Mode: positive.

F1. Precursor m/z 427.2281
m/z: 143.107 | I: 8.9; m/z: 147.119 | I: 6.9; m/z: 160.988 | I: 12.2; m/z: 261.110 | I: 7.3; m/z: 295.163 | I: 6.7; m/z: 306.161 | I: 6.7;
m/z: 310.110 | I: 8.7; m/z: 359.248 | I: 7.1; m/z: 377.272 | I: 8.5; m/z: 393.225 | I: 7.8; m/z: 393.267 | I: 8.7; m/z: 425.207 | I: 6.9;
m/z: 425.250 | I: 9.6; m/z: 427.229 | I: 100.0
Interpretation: Composition C20H36NaO8+; not identified further. Another ion of the same compound would help confirm this. tR 4.1 min.

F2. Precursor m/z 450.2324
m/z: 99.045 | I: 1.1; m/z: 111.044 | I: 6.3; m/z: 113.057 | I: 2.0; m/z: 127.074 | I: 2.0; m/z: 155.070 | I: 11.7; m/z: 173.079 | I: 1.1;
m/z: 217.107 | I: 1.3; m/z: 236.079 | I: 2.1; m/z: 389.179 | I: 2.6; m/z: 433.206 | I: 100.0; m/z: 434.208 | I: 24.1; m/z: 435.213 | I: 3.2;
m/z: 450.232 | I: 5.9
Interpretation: [M+NH4]+ of C20H32O10, probably 1,4,7,14,17,20-hexaoxacyclohexacosane-8,13,21,26-tetrone, O=C1CCCCC(=O)OCCOCCOC(=O)CCCCC(=O)OCCOCCO1. Likely class: Carboxylic acids and derivatives. (p = 0.72). tR 4.0 min.
Possible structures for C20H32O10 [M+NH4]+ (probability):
- 1,4,7,14,17,20-hexaoxacyclohexacosane-8,13,21,26-tetrone, O=C1CCCCC(=O)OCCOCCOC(=O)CCCCC(=O)OCCOCCO1, p=72%
- something else, p=28%
Annotated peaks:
- m/z 111.044 C6H7O2+
- m/z 155.070 C8H11O3+
- m/z 433.206 C20H33O10+
- m/z 450.232 precursor

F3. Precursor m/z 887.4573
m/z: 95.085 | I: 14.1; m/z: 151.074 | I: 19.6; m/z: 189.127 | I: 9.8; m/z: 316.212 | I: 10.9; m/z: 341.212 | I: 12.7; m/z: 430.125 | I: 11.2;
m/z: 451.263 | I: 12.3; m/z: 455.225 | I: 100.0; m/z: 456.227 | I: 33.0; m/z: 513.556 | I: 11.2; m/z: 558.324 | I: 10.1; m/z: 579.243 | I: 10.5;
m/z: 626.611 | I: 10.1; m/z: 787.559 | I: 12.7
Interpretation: Ion formula probably C42H72NaO18+. tR 4.3 min.
Annotated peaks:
- m/z 95.085 C7H11+
- m/z 189.127 C13H17O+

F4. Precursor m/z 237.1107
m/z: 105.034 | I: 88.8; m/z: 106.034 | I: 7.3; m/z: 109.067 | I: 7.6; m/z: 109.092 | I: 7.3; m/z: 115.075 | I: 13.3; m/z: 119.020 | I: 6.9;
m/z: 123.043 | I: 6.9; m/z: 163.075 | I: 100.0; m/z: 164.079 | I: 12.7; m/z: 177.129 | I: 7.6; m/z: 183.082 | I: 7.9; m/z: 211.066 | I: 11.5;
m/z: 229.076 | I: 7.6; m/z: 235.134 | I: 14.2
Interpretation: Ion formula probably C13H17O4+. (p = 0.60). tR 4.2 min.
Annotated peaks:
- m/z 105.034 C7H5O+
- m/z 115.075 C6H11O2+
- m/z 123.043 C7H7O2+
- m/z 163.075 C10H11O2+
- m/z 183.082 C13H11O+

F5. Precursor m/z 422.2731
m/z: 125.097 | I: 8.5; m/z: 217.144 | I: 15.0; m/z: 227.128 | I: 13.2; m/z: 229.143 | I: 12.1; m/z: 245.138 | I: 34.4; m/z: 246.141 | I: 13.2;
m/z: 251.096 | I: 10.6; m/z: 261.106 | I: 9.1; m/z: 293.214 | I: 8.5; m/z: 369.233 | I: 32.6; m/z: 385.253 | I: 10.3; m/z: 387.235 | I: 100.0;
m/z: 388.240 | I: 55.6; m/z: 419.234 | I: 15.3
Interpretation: Ion formula probably C21H38F2NO5+. This scan alone may not settle the call. (p = 0.69). tR 4.1 min.
Annotated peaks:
- m/z 125.097 C8H13O+
- m/z 217.144 C11H21O4+
- m/z 229.143 C12H21O4+
- m/z 245.138 C12H21O5+
- m/z 387.235 C21H33F2O4+

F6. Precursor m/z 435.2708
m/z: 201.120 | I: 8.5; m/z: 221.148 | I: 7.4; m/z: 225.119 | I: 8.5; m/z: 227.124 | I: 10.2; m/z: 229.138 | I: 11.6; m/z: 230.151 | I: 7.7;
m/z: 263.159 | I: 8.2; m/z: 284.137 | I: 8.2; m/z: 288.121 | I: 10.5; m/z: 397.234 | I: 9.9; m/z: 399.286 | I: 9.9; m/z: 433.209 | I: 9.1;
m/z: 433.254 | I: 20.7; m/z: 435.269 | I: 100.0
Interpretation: Ion formula probably C23H40NaO6+. Another ion of the same compound would help confirm this. tR 4.5 min.

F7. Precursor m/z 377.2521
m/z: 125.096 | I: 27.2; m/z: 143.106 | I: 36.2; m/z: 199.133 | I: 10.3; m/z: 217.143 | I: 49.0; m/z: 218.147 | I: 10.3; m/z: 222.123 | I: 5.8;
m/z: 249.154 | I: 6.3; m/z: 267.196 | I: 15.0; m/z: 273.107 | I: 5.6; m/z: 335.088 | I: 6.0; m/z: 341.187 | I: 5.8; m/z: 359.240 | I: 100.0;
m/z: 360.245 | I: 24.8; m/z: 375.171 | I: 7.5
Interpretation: Ion formula probably C19H37O7+. tR 3.9 min.
Annotated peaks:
- m/z 125.096 C8H13O+
- m/z 143.106 C8H15O2+
- m/z 199.133 C11H19O3+
- m/z 217.143 C11H21O4+
- m/z 267.196 C16H27O3+
- m/z 359.240 C19H35O6+

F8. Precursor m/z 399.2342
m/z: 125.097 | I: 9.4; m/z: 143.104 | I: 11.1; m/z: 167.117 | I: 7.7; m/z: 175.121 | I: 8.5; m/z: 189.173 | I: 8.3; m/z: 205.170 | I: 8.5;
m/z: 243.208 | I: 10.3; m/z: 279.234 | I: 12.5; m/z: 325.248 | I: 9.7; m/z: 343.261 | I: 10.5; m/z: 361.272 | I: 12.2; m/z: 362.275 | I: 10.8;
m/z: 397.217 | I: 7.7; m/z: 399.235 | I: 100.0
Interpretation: Composition C19H36NaO7+; not identified further. Another ion of the same compound would help confirm this. tR 3.9 min.

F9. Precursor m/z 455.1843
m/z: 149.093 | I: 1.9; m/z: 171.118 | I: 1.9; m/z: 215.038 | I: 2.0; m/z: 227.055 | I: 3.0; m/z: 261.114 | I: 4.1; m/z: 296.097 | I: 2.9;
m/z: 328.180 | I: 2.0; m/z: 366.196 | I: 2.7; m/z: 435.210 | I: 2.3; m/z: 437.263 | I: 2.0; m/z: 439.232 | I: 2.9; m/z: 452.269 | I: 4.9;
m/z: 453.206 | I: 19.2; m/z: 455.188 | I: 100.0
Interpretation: Ion formula probably C20H32NaO10+. Another ion of the same compound would help confirm this. tR 4.1 min.

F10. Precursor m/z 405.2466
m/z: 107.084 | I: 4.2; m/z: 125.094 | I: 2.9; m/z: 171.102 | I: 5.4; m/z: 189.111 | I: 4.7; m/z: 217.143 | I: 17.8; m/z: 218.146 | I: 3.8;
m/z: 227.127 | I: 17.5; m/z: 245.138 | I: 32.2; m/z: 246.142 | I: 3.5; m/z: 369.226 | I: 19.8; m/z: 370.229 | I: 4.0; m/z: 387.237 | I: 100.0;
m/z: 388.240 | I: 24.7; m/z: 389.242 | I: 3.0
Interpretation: Ion formula probably C20H37O8+. tR 4.1 min.
Annotated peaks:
- m/z 107.084 C8H11+
- m/z 171.102 C9H15O3+
- m/z 189.111 C9H17O4+
- m/z 217.143 C11H21O4+
- m/z 227.127 C12H19O4+
- m/z 245.138 C12H21O5+
- m/z 369.226 C20H33O6+
- m/z 387.237 C20H35O7+

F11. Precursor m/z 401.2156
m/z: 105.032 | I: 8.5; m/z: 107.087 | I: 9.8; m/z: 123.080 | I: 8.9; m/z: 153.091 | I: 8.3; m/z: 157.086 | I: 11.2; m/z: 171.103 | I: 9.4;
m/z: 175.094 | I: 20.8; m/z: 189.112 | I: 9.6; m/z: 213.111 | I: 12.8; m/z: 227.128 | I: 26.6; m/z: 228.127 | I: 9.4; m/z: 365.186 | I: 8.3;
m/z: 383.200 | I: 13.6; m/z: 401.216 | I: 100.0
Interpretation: Ion formula probably C20H33O8+. This scan alone may not settle the call. tR 4.1 min.

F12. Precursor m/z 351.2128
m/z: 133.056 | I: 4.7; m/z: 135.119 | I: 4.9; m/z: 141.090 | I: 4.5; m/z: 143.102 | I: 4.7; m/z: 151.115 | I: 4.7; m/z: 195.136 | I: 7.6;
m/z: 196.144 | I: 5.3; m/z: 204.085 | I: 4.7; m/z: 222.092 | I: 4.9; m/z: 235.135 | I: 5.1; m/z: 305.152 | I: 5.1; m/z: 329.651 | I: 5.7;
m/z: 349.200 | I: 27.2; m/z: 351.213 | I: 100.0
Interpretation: Ion formula probably C18H32NaO5+. Another ion of the same compound would help confirm this. tR 4.4 min.

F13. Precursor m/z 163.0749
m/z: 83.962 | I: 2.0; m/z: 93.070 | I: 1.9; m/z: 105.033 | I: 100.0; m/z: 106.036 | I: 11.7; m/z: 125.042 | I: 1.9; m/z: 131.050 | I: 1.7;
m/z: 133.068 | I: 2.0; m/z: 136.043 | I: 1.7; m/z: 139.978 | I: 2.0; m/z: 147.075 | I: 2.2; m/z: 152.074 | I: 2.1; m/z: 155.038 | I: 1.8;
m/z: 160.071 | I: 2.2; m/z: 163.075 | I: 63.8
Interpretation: Composition C10H11O2+; not identified further. This scan alone may not settle the call. (p = 0.95). tR 3.9 min.
Possible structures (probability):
- Benzoylacetone, CC(=O)CC(=O)c1ccccc1 as [M+H]+, p=14%
- Allyl benzoate, C=CCOC(=O)c1ccccc1 as [M+H]+, p=4%
- 3-hydroxypropyl benzoate, O=C(OCCCO)c1ccccc1 as [M+H-H2O]+, p=3%
- something else, p=79%
Annotated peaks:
- m/z 105.033 C7H5O+
- m/z 163.075 precursor

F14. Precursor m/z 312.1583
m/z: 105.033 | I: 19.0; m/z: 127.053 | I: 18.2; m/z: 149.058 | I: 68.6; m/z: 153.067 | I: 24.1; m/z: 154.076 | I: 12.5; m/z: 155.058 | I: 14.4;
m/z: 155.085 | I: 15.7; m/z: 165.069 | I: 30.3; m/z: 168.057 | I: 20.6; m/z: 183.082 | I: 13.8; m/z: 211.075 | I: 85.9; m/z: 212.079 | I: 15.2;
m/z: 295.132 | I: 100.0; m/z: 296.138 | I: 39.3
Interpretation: Likely formula C19H21NO3 ([M+H]+, ion C19H22NO3+). (p = 0.82). tR 4.5 min.
Possible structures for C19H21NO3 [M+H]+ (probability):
- Nalorphine, C=CCN1CCC23c4c5ccc(O)c4OC2C(O)C=CC3C1C5, p=10%
- something else, p=90%
Annotated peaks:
- m/z 105.033 C7H5O+
- m/z 127.053 C10H7+
- m/z 149.058 C9H9O2+
- m/z 153.067 C12H9+
- m/z 155.085 C12H11+
- m/z 165.069 C13H9+
- m/z 183.082 C13H11O+
- m/z 211.075 C14H11O2+
- m/z 295.132 C19H19O3+

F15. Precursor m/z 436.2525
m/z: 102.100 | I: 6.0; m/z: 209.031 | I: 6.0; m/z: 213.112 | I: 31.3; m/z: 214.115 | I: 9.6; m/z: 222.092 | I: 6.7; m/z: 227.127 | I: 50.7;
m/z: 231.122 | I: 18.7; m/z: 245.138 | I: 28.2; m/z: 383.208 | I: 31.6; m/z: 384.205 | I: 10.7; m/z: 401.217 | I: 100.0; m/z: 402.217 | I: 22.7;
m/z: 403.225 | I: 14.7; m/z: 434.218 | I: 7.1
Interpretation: Ion formula probably C20H38NO9+. tR 4.1 min.
Annotated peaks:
- m/z 213.112 C11H17O4+
- m/z 222.092 C15H12NO+
- m/z 227.127 C12H19O4+
- m/z 231.122 C11H19O5+
- m/z 245.138 C12H21O5+
- m/z 383.208 C20H31O7+
- m/z 401.217 C20H33O8+

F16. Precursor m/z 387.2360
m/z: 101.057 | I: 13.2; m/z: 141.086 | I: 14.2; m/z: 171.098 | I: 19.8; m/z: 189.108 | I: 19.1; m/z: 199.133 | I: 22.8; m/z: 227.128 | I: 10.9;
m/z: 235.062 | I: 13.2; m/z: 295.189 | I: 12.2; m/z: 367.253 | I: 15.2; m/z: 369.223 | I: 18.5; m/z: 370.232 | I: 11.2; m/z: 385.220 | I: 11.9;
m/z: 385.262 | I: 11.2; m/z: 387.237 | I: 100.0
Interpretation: Composition C20H35O7+; not identified further. Another ion of the same compound would help confirm this. tR 4.1 min.

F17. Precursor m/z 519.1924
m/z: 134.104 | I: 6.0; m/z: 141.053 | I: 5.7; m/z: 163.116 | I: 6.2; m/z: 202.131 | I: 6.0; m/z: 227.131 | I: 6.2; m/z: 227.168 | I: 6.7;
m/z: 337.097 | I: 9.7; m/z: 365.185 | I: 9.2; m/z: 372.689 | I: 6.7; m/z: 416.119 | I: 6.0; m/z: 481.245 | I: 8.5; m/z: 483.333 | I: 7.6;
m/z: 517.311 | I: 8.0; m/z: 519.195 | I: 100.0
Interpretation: Ion formula probably C23H32N2NaO10+. Another ion of the same compound would help confirm this. (p = 0.71). tR 3.9 min.
Annotated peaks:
- m/z 337.097 C13H18N2NaO7+
- m/z 519.195 precursor

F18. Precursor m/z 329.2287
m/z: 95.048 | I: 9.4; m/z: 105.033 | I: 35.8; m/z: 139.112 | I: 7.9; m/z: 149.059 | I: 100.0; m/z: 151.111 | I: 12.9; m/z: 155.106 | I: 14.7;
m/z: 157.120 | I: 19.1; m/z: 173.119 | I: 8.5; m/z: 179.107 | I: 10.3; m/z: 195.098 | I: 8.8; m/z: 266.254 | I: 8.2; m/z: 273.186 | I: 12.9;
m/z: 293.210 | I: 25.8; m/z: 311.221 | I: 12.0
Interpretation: Ion formula probably C18H33O5+. This scan alone may not settle the call. (p = 0.83). tR 4.4 min.
Annotated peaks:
- m/z 95.048 C6H7O+
- m/z 105.033 C7H5O+
- m/z 139.112 C9H15O+
- m/z 149.059 C9H9O2+
- m/z 151.111 C10H15O+
- m/z 155.106 C9H15O2+
- m/z 157.120 C9H17O2+
- m/z 179.107 C11H15O2+
- m/z 293.210 C18H29O3+
- m/z 311.221 C18H31O4+

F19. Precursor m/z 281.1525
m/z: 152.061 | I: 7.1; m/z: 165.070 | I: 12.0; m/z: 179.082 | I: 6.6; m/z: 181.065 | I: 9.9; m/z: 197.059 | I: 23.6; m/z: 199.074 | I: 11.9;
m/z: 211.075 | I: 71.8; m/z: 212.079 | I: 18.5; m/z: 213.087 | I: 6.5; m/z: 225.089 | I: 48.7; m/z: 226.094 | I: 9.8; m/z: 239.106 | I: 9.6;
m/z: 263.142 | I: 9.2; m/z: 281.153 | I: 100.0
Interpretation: Likely formula C19H20O2 ([M+H]+, ion C19H21O2+). (p = 0.75). tR 4.4 min.
Annotated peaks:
- m/z 165.070 C13H9+
- m/z 181.065 C13H9O+
- m/z 197.059 C13H9O2+
- m/z 199.074 C13H11O2+
- m/z 211.075 C14H11O2+
- m/z 225.089 C15H13O2+
- m/z 239.106 C16H15O2+
- m/z 263.142 C19H19O+
- m/z 281.153 precursor

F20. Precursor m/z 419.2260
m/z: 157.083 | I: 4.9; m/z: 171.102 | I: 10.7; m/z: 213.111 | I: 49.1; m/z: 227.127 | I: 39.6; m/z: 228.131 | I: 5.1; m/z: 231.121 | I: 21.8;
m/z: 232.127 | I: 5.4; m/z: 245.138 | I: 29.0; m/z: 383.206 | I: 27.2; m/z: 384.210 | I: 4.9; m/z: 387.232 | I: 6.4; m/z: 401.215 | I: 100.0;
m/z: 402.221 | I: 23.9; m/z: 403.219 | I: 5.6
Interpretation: Ion formula probably C20H35O9+. tR 4.1 min.
Annotated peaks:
- m/z 171.102 C9H15O3+
- m/z 213.111 C11H17O4+
- m/z 227.127 C12H19O4+
- m/z 231.121 C11H19O5+
- m/z 245.138 C12H21O5+
- m/z 383.206 C20H31O7+
- m/z 401.215 C20H33O8+

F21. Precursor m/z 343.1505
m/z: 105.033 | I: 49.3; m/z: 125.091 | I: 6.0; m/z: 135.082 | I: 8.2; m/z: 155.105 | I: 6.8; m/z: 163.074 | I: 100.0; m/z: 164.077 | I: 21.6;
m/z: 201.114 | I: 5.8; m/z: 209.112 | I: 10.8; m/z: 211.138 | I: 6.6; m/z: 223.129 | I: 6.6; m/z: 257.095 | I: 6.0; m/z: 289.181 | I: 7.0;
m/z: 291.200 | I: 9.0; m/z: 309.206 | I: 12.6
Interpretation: Tentatively Di(propylene glycol) dibenzoate, CC(COCC(C)OC(=O)c1ccccc1)OC(=O)c1ccccc1 or a related isomer (C20H22O5, [M+H]+). This scan alone may not settle the call. (p = 0.59). tR 4.1 min.
Possible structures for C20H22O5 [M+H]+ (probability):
- Di(propylene glycol) dibenzoate, CC(COCC(C)OC(=O)c1ccccc1)OC(=O)c1ccccc1, p=34%
- 2-(2-benzoyloxypropoxy)propyl benzoate, CC(COC(=O)c1ccccc1)OCC(C)OC(=O)c1ccccc1, p=18%
- 3-(3-benzoyloxypropoxy)propyl benzoate, O=C(OCCCOCCCOC(=O)c1ccccc1)c1ccccc1, p=10%
- something else, p=38%
Annotated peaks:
- m/z 105.033 C7H5O+
- m/z 155.105 C9H15O2+
- m/z 163.074 C10H11O2+
- m/z 223.129 C13H19O3+
- m/z 257.095 C19H13O+

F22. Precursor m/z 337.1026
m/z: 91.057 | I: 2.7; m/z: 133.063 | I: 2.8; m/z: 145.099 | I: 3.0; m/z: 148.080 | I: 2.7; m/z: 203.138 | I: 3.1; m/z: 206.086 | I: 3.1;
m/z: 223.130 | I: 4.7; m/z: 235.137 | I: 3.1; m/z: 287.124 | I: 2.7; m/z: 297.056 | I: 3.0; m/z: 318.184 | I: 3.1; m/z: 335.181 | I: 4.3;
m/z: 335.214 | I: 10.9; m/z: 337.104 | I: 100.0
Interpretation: Ion formula probably C18H18NaO5+. Another ion of the same compound would help confirm this. tR 4.2 min.

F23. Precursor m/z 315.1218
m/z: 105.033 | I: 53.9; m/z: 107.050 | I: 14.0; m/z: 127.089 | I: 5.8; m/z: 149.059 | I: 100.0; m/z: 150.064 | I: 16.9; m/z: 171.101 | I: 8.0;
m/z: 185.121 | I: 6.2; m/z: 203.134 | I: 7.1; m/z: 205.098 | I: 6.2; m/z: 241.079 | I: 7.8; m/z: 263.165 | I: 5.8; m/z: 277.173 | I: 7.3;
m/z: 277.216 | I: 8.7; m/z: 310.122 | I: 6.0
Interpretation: Tentatively Diethylene glycol dibenzoate, O=C(OCCOCCOC(=O)c1ccccc1)c1ccccc1 (C18H18O5, [M+H]+). (p = 0.52). tR 4.3 min.
Possible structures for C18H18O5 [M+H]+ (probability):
- Diethylene glycol dibenzoate, O=C(OCCOCCOC(=O)c1ccccc1)c1ccccc1, p=52%
- something else, p=48%
Annotated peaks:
- m/z 105.033 C7H5O+
- m/z 107.050 C7H7O+
- m/z 149.059 C9H9O2+
- m/z 205.098 C16H13+

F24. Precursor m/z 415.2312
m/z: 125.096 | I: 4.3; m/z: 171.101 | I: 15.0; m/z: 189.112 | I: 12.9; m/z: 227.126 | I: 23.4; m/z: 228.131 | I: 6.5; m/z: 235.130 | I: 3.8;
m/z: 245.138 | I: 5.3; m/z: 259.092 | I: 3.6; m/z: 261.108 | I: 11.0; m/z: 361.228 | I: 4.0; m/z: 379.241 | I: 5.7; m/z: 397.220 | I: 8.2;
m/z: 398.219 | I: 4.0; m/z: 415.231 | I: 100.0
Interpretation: Ion formula probably C21H35O8+. tR 4.2 min.
Annotated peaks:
- m/z 125.096 C8H13O+
- m/z 171.101 C9H15O3+
- m/z 189.112 C9H17O4+
- m/z 227.126 C12H19O4+
- m/z 235.130 C14H19O3+
- m/z 245.138 C12H21O5+
- m/z 397.220 C21H33O7+
- m/z 415.231 precursor

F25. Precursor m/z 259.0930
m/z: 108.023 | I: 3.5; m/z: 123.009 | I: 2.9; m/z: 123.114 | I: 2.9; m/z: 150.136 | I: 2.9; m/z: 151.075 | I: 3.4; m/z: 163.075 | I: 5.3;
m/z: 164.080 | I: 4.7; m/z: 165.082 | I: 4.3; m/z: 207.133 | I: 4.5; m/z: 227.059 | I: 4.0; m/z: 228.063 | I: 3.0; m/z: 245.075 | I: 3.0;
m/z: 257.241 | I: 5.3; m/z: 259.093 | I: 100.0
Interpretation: Ion formula probably C13H16NaO4+. Another ion of the same compound would help confirm this. tR 4.2 min.

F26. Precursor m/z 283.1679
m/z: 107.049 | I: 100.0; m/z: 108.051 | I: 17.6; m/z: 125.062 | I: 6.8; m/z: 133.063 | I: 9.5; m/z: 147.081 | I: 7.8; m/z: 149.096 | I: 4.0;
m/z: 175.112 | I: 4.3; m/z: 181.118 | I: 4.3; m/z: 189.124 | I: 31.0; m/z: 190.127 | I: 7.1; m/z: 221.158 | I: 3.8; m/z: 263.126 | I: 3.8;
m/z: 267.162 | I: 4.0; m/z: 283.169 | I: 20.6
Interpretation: Ion formula probably C19H23O2+. This scan alone may not settle the call. (p = 0.67). tR 4.3 min.
Annotated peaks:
- m/z 107.049 C7H7O+
- m/z 133.063 C9H9O+
- m/z 147.081 C10H11O+
- m/z 175.112 C12H15O+
- m/z 283.169 precursor

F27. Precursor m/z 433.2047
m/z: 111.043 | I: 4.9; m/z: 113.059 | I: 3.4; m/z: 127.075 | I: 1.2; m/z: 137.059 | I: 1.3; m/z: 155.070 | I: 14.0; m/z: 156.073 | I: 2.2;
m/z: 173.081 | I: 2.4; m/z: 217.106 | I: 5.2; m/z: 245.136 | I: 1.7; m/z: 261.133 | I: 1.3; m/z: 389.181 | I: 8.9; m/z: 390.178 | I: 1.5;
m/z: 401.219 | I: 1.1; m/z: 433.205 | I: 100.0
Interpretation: Likely formula C20H32O10 ([M+H]+, ion C20H33O10+). (p = 0.71). tR 4.0 min.
Possible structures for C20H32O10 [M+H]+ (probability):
- 1,4,7,14,17,20-hexaoxacyclohexacosane-8,13,21,26-tetrone, O=C1CCCCC(=O)OCCOCCOC(=O)CCCCC(=O)OCCOCCO1, p=49%
- something else, p=51%
Annotated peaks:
- m/z 111.043 C6H7O2+
- m/z 113.059 C6H9O2+
- m/z 127.075 C7H11O2+
- m/z 137.059 C8H9O2+
- m/z 155.070 C8H11O3+
- m/z 173.081 C8H13O4+
- m/z 217.106 C10H17O5+
- m/z 245.136 C12H21O5+
- m/z 261.133 C12H21O6+
- m/z 389.181 C18H29O9+
- m/z 433.205 precursor

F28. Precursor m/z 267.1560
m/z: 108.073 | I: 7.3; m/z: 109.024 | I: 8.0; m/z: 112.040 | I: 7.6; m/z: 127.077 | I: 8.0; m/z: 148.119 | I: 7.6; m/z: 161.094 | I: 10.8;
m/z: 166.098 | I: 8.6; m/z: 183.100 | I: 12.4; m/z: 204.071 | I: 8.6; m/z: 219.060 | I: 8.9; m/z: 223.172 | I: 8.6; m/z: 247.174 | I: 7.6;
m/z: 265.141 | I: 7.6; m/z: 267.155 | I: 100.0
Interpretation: Ion formula probably C15H23O4+. This scan alone may not settle the call. tR 4.2 min.

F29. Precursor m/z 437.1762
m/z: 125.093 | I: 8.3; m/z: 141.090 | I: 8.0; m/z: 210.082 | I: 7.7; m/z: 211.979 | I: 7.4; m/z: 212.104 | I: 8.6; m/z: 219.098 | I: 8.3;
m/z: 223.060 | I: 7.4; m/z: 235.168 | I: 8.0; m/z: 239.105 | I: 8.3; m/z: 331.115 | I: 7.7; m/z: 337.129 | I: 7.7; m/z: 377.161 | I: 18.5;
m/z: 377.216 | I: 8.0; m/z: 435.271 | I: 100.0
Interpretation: Ion formula probably C20H30NaO9+. This scan alone may not settle the call. tR 4.2 min.

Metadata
Species: Homo sapiens
Mass spectrometer: maXis
Material: skin swab
Data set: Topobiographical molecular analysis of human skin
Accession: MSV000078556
